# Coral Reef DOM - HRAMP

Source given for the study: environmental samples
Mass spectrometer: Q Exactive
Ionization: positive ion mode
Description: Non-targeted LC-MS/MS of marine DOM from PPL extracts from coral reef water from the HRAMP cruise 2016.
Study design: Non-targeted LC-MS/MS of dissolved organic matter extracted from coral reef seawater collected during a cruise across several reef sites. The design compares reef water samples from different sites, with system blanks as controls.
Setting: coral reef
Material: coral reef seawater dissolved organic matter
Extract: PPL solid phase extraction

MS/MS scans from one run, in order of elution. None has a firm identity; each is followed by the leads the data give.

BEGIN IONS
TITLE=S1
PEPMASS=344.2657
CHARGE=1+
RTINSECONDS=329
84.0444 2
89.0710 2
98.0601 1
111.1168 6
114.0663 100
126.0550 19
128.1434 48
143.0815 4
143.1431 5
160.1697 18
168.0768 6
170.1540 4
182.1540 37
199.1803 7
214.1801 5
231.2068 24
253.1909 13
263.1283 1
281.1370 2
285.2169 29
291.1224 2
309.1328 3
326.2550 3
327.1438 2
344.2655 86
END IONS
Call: Small ions: 160.1697 C9H22NO+, 128.1434 C8H18N+, 111.1168 C8H15+.

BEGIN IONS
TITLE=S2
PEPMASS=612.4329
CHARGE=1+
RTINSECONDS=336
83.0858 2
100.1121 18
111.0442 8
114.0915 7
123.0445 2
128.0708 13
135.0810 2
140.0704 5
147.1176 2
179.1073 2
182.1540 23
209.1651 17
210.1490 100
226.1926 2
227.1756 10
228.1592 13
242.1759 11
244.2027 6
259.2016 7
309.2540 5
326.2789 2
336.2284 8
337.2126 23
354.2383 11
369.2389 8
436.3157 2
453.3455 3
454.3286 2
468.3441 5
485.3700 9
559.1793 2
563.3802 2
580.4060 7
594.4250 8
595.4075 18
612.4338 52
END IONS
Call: Small ions: 128.0708 C6H10NO2+, 114.0915 C6H12NO+, 100.1121 C6H14N+.

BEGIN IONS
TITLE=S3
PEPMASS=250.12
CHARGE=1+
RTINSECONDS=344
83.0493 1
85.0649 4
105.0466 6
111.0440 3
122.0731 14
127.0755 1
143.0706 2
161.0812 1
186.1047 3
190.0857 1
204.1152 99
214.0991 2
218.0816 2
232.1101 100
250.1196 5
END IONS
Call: Unassigned.

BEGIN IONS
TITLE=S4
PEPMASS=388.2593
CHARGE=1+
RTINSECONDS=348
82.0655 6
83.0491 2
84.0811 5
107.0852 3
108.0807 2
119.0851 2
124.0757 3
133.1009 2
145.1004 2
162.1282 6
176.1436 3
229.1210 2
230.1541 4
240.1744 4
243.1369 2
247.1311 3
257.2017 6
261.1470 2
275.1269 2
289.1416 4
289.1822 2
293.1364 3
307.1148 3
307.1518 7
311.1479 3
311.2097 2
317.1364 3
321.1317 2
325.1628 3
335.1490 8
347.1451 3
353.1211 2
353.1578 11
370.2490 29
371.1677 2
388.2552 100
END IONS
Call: Small ions: 162.1282 C11H16N+, 145.1004 C11H13+, 133.1009 C10H13+, 119.0851 C9H11+, 108.0807 C7H10N+, 107.0852 C8H11+, 84.0811 C5H10N+, 82.0655 C5H8N+. Commonly read as 84.0811 (lysine or pipecolate immonium), though other structures fit.

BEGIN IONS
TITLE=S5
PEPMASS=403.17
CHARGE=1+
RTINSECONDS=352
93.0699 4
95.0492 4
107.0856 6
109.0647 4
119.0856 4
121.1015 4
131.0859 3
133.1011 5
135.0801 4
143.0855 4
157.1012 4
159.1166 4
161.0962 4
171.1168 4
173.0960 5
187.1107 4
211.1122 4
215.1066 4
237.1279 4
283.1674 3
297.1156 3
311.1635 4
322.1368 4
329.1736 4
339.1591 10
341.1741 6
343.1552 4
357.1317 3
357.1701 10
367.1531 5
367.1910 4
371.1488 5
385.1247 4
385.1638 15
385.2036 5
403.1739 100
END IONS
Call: Small ions: 171.1168 C13H15+, 159.1166 C12H15+, 157.1012 C12H13+, 143.0855 C11H11+, 133.1011 C10H13+, 131.0859 C10H11+, 121.1015 C9H13+, 119.0856 C9H11+, 107.0856 C8H11+, 93.0699 C7H9+.

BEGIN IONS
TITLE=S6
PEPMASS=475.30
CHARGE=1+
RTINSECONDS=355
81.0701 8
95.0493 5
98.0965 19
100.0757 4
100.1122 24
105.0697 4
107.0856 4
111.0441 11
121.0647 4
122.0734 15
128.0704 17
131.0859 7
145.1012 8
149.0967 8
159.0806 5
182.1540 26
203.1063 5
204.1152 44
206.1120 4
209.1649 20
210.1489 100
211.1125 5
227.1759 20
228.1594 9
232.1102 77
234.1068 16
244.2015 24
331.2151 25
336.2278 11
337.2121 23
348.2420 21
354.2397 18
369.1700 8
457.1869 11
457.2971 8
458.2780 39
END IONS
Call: Small ions: 149.0967 C10H13O+, 145.1012 C11H13+, 131.0859 C10H11+, 100.1122 C6H14N+, 98.0965 C6H12N+, 81.0701 C6H9+.

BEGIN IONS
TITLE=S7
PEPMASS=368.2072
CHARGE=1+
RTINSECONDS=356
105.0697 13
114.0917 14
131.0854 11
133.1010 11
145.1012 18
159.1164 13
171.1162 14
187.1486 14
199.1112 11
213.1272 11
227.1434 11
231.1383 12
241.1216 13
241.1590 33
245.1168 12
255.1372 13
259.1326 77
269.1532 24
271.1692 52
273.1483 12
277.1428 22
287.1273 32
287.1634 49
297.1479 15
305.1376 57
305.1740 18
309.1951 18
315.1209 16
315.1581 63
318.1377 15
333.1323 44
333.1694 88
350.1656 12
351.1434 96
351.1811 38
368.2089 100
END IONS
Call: Small ions: 171.1162 C13H15+, 159.1164 C12H15+, 145.1012 C11H13+, 133.1010 C10H13+, 131.0854 C10H11+, 114.0917 C6H12NO+, 105.0697 C8H9+.

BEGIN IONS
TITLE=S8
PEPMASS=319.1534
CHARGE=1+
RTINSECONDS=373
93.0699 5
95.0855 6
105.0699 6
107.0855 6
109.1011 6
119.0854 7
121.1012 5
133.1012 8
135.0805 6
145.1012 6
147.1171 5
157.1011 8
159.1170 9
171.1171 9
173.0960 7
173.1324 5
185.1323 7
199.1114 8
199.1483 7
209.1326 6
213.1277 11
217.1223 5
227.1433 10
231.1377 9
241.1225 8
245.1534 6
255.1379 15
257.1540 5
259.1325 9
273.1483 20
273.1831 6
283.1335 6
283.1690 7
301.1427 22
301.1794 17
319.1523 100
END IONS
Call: Small ions: 173.1324 C13H17+, 171.1171 C13H15+, 159.1170 C12H15+, 157.1011 C12H13+, 147.1171 C11H15+, 145.1012 C11H13+, 133.1012 C10H13+, 121.1012 C9H13+, 119.0854 C9H11+, 109.1011 C8H13+, 107.0855 C8H11+, 105.0699 C8H9+, 95.0855 C7H11+, 93.0699 C7H9+.
